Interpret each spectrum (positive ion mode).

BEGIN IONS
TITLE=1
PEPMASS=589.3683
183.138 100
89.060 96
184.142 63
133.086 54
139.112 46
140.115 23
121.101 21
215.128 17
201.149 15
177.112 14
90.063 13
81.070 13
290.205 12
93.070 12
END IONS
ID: Small ions: 139.112 C9H15O+, 121.101 C9H13+, 93.070 C7H9+, 89.060 C4H9O2+, 81.070 C6H9+. Elutes at 7.1 min.

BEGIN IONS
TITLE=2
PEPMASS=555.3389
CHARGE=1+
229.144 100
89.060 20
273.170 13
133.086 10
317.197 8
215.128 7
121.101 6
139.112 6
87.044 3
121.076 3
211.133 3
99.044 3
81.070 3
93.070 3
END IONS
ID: [M+H]+ of C26H50O12; a weak lead is O=C(CCCCCCCCC(=O)OCCOCCOCCOCCO)OCCOCCOCCOCCO or something close to it. Estimated probability 0.52. Elutes at 7.3 min.
Assigned peaks: 317.197 C16H29O6+; 273.170 C14H25O5+; 229.144 C12H21O4+; 215.128 C11H19O4+; 139.112 C9H15O+; 121.101 C9H13+; 89.060 C4H9O2+
Possible structures for C26H50O12 [M+H]+ (probability): O=C(CCCCCCCCC(=O)OCCOCCOCCOCCO)OCCOCCOCCOCCO: 0.41; O=C(O)CCCCCCCCC(=O)OCCOCCOCCOCCOCCOCCOCCOCCO (in silico): 0.08; none of these: 0.51

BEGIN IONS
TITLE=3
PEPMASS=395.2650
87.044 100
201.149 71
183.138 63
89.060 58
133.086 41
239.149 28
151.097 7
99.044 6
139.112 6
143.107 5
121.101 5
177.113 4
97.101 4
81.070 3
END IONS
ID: C19H39O8+; most likely C19H38O8 as [M+H]+. No structure assigned. This scan alone may not settle the call. Estimated probability 0.83. Elutes at 7.7 min.
Assigned peaks: 239.149 C10H23O6+; 201.149 C11H21O3+; 183.138 C11H19O2+; 151.097 C6H15O4+; 143.107 C8H15O2+; 139.112 C9H15O+; 121.101 C9H13+; 99.044 C5H7O2+; 97.101 C7H13+; 89.060 C4H9O2+; 87.044 C4H7O2+
Possible structures for C19H38O8 [M+H]+ (probability): O=C(CCCCCCCCO)OCCOCCOCCOCCOCCO (in silico): 0.11; none of these: 0.89

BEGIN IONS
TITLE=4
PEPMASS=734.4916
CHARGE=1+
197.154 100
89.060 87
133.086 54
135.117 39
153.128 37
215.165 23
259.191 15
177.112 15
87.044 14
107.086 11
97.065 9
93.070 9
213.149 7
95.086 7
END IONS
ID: Tentative composition C34H72NO15+. This spectrum alone may not be enough to confirm it. Estimated probability 0.61. Elutes at 7.8 min.
Assigned peaks: 259.191 C14H27O4+; 215.165 C12H23O3+; 213.149 C12H21O3+; 197.154 C12H21O2+; 153.128 C10H17O+; 135.117 C10H15+; 107.086 C8H11+; 97.065 C6H9O+; 95.086 C7H11+; 93.070 C7H9+; 89.060 C4H9O2+; 87.044 C4H7O2+
Possible structures for C34H68O15 [M+NH4]+ (probability): CCCCCCCCOCCOCCOCCOCCOCCOCCOCCOCCOCCOCCOCCOCCOCC(=O)O: 0.33; none of these: 0.67

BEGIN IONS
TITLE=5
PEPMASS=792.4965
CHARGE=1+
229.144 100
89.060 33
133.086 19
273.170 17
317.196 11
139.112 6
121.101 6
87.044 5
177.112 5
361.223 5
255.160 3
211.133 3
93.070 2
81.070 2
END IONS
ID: C36H74NO17+; most likely C36H70O17 as [M+NH4]+. No structure assigned. Estimated probability 0.82. Elutes at 7.5 min.
Assigned peaks: 361.223 C18H33O7+; 317.196 C16H29O6+; 273.170 C14H25O5+; 229.144 C12H21O4+; 139.112 C9H15O+; 121.101 C9H13+; 89.060 C4H9O2+; 87.044 C4H7O2+
Possible structures for C36H70O17 [M+NH4]+ (probability): O=C(O)CCCCCCCCC(=O)OCCOCCOCCOCCOCCOCCOCCOCCOCCOCCOCCOCCOCCO (in silico): 0.10; none of these: 0.90

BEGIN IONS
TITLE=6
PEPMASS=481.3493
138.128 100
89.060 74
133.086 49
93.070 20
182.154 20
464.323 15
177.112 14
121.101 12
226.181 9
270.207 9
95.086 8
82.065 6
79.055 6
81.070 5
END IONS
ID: Losses from the precursor: NH3 to 464.323. Formula candidates: C23H49N2O8+, score 0.60. If C23H49N2O8+: assigned ions: 464.323 C23H46NO8+, 226.181 C13H24NO2+, 182.154 C11H20NO+, 138.128 C9H16N+, 121.101 C9H13+, 95.086 C7H11+, 93.070 C7H9+, 89.060 C4H9O2+, 82.065 C5H8N+, 81.070 C6H9+, 79.055 C6H7+. Elutes at 7.6 min.

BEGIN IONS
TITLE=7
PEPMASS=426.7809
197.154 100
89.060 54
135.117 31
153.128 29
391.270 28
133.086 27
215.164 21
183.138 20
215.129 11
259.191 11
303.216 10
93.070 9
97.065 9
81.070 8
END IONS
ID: Small ions: 153.128 C10H17O+, 135.117 C10H15+, 97.065 C6H9O+, 93.070 C7H9+, 89.060 C4H9O2+, 81.070 C6H9+. Elutes at 7.4 min.

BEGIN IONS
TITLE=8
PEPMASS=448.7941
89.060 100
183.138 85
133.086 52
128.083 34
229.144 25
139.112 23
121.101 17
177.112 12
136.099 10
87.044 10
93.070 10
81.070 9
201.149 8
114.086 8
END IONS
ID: Small ions: 139.112 C9H15O+, 121.101 C9H13+, 93.070 C7H9+, 89.060 C4H9O2+, 87.044 C4H7O2+, 81.070 C6H9+. Elutes at 7.6 min.

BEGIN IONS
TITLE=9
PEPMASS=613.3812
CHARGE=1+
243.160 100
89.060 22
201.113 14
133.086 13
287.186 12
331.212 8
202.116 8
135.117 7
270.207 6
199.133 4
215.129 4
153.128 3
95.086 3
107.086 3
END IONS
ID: Tentative composition C29H57O13+. Another ion of the same compound would help confirm this. Estimated probability 0.87. Elutes at 7.9 min.
Assigned peaks: 331.212 C17H31O6+; 287.186 C15H27O5+; 243.160 C13H23O4+; 201.113 C10H17O4+; 135.117 C10H15+; 89.060 C4H9O2+

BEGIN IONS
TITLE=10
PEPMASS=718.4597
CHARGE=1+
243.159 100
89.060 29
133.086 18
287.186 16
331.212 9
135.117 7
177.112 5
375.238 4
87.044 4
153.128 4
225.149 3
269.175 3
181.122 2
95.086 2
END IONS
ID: C33H68NO15+; most likely C33H64O15 as [M+NH4]+. No structure assigned. Estimated probability 0.77. Elutes at 7.9 min.
Assigned peaks: 375.238 C19H35O7+; 331.212 C17H31O6+; 287.186 C15H27O5+; 243.159 C13H23O4+; 135.117 C10H15+; 89.060 C4H9O2+

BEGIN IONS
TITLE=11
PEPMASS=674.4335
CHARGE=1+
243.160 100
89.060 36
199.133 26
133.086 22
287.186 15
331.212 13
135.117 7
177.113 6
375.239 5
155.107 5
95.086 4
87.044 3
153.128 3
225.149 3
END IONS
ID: C31H64NO14+; most likely C31H60O14 as [M+NH4]+. No structure assigned. Estimated probability 0.89. Elutes at 7.9 min.
Assigned peaks: 331.212 C17H31O6+; 287.186 C15H27O5+; 243.160 C13H23O4+; 199.133 C11H19O3+; 155.107 C9H15O2+; 135.117 C10H15+; 89.060 C4H9O2+
Possible structures for C31H60O14 [M+NH4]+ (probability): O=C(O)CCCCCCCCCC(=O)OCCOCCOCCOCCOCCOCCOCCOCCOCCOCCO (in silico): 0.09; O=C(CCCCCCCCCC(=O)OCCOCCOCCOCCOCCOCCO)OCCOCCOCCOCCO (in silico): 0.03; none of these: 0.88

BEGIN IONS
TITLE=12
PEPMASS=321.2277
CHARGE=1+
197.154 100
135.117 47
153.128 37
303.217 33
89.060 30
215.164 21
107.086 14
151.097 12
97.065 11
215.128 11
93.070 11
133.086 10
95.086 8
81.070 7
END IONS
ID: C16H33O6+; most likely C16H32O6 as [M+H]+. No structure assigned. Estimated probability 0.92. Elutes at 7.2 min.
Assigned peaks: 303.217 C16H31O5+ (loss of H2O); 215.164 C12H23O3+; 153.128 C10H17O+; 151.097 C6H15O4+; 135.117 C10H15+; 107.086 C8H11+; 97.065 C6H9O+; 95.086 C7H11+; 93.070 C7H9+; 89.060 C4H9O2+; 81.070 C6H9+

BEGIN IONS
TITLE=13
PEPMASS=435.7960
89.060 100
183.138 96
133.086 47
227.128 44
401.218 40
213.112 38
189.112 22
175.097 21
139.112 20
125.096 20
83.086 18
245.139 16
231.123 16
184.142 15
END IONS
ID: Small ions: 139.112 C9H15O+, 125.096 C8H13O+, 89.060 C4H9O2+, 83.086 C6H11+. Elutes at 7.5 min.

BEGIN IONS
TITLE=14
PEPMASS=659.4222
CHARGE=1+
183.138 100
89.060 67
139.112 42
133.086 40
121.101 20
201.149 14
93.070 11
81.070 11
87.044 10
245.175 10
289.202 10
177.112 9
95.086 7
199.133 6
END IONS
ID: Tentative composition C31H63O14+. Estimated probability 0.56. Elutes at 7.2 min.
Assigned peaks: 289.202 C15H29O5+; 245.175 C13H25O4+; 201.149 C11H21O3+; 199.133 C11H19O3+; 183.138 C11H19O2+; 139.112 C9H15O+; 121.101 C9H13+; 95.086 C7H11+; 93.070 C7H9+; 89.060 C4H9O2+; 87.044 C4H7O2+; 81.070 C6H9+

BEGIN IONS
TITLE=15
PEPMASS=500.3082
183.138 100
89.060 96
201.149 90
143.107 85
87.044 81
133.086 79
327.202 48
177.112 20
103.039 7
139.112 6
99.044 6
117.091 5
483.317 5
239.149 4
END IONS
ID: Small ions: 143.107 C8H15O2+, 139.112 C9H15O+, 103.039 C4H7O3+, 99.044 C5H7O2+, 89.060 C4H9O2+, 87.044 C4H7O2+. Formula candidates: C22H46NO11+, score 0.43. Elutes at 7.8 min.

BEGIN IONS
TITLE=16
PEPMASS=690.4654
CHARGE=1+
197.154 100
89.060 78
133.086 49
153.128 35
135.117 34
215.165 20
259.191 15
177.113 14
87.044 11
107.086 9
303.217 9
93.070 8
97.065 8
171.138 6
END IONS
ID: C32H68NO14+; most likely C32H64O14 as [M+NH4]+. No structure assigned. Estimated probability 0.76. Elutes at 7.8 min.
Assigned peaks: 303.217 C16H31O5+; 259.191 C14H27O4+; 215.165 C12H23O3+; 197.154 C12H21O2+; 171.138 C10H19O2+; 153.128 C10H17O+; 135.117 C10H15+; 107.086 C8H11+; 97.065 C6H9O+; 93.070 C7H9+; 89.060 C4H9O2+; 87.044 C4H7O2+
Possible structures for C32H64O14 [M+NH4]+ (probability): O=C(CCCCCCCCCO)OCCOCCOCCOCCOCCOCCOCCOCCOCCOCCOCCO (in silico): 0.11; none of these: 0.89

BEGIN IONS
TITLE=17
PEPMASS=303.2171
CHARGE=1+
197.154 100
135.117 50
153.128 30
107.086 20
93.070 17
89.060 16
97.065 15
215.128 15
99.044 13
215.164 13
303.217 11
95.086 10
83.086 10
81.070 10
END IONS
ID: C16H31O5+; most likely C16H30O5 as [M+H]+. No structure assigned. This scan alone may not settle the call. Estimated probability 0.75. Elutes at 7.2 min.
Assigned peaks: 303.217 precursor; 215.164 C12H23O3+ (loss of C4H8O2); 215.128 C11H19O4+ (loss of C5H12O); 197.154 C12H21O2+; 153.128 C10H17O+; 135.117 C10H15+; 107.086 C8H11+; 99.044 C5H7O2+; 97.065 C6H9O+; 95.086 C7H11+; 93.070 C7H9+; 89.060 C4H9O2+; 83.086 C6H11+; 81.070 C6H9+

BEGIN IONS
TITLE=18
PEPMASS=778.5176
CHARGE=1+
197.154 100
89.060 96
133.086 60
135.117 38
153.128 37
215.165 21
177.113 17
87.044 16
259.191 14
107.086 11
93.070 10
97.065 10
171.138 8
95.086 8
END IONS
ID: Small ions: 171.138 C10H19O2+, 153.128 C10H17O+, 135.117 C10H15+, 107.086 C8H11+, 97.065 C6H9O+, 95.086 C7H11+, 93.070 C7H9+, 89.060 C4H9O2+, 87.044 C4H7O2+. Elutes at 7.8 min.

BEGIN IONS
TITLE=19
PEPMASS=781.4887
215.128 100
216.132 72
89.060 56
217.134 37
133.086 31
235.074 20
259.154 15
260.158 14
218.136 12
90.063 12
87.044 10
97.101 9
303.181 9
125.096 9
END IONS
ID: Small ions: 125.096 C8H13O+, 97.101 C7H13+, 89.060 C4H9O2+, 87.044 C4H7O2+. Elutes at 7.0 min.

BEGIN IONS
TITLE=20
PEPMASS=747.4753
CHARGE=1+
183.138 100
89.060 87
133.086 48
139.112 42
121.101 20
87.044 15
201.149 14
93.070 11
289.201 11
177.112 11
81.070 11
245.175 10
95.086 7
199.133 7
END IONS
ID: Tentative composition C35H71O16+. Another ion of the same compound would help confirm this. Estimated probability 0.76. Elutes at 7.3 min.
Assigned peaks: 289.201 C15H29O5+; 245.175 C13H25O4+; 201.149 C11H21O3+; 199.133 C11H19O3+; 183.138 C11H19O2+; 139.112 C9H15O+; 121.101 C9H13+; 95.086 C7H11+; 93.070 C7H9+; 89.060 C4H9O2+; 87.044 C4H7O2+; 81.070 C6H9+

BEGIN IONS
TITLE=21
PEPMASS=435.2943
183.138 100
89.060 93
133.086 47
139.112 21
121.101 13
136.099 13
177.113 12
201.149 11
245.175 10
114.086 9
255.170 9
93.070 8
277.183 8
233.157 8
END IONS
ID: Tentative composition C22H43O8+. Another ion of the same compound would help confirm this. Estimated probability 0.57. Elutes at 7.5 min.
Assigned peaks: 245.175 C13H25O4+; 201.149 C11H21O3+; 183.138 C11H19O2+; 139.112 C9H15O+; 121.101 C9H13+; 93.070 C7H9+; 89.060 C4H9O2+

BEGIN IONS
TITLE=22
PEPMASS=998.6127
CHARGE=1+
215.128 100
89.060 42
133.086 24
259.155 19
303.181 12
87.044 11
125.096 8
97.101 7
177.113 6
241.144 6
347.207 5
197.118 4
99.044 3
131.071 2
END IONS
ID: Small ions: 125.096 C8H13O+, 97.101 C7H13+, 89.060 C4H9O2+, 87.044 C4H7O2+. Elutes at 7.2 min.

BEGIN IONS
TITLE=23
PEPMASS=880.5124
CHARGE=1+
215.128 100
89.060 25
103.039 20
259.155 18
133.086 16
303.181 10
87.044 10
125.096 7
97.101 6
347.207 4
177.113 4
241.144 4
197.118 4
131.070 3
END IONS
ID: Small ions: 125.096 C8H13O+, 103.039 C4H7O3+, 97.101 C7H13+, 89.060 C4H9O2+, 87.044 C4H7O2+. Elutes at 7.2 min.

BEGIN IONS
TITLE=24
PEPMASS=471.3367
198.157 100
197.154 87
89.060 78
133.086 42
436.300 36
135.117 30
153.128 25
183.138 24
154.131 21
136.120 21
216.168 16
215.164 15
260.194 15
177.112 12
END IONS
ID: C22H48NO9+; most likely C22H44O9 as [M+NH4]+. No structure assigned. What was isolated is the M+1 isotope of that ion. Estimated probability 0.87. Elutes at 7.5 min.

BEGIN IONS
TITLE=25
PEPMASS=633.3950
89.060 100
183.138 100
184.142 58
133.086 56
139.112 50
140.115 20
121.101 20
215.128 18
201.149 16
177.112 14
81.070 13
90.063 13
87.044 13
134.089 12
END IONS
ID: Small ions: 139.112 C9H15O+, 121.101 C9H13+, 89.060 C4H9O2+, 87.044 C4H7O2+, 81.070 C6H9+. Elutes at 7.1 min.

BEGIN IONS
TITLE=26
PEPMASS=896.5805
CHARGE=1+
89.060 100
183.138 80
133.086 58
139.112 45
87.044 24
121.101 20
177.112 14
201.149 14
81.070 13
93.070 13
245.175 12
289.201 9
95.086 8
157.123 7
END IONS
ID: Small ions: 157.123 C9H17O2+, 139.112 C9H15O+, 121.101 C9H13+, 95.086 C7H11+, 93.070 C7H9+, 89.060 C4H9O2+, 87.044 C4H7O2+, 81.070 C6H9+. Elutes at 7.4 min.

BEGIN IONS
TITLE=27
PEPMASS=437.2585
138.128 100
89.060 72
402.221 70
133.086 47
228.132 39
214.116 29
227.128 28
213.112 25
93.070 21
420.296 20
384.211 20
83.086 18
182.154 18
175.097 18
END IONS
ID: Tentative composition C20H38NO9+. What was isolated is the M+1 isotope of that ion. Estimated probability 0.57. Elutes at 7.5 min.

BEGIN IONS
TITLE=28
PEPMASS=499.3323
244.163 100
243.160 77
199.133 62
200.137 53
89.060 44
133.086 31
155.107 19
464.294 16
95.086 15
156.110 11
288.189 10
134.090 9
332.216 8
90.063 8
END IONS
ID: Tentative composition C23H48NO10+. What was isolated is the M+1 isotope of that ion. Estimated probability 0.73. Elutes at 7.7 min.

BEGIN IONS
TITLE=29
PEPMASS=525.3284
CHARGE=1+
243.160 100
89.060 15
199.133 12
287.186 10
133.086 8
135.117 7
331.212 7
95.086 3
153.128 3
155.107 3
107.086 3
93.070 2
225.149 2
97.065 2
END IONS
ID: Tentative composition C25H49O11+. Estimated probability 0.50. Elutes at 7.8 min.
Assigned peaks: 331.212 C17H31O6+; 287.186 C15H27O5+; 243.160 C13H23O4+; 199.133 C11H19O3+; 135.117 C10H15+; 89.060 C4H9O2+

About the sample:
Source given for the study: environmental samples
Acquired on: Q Exactive
Sample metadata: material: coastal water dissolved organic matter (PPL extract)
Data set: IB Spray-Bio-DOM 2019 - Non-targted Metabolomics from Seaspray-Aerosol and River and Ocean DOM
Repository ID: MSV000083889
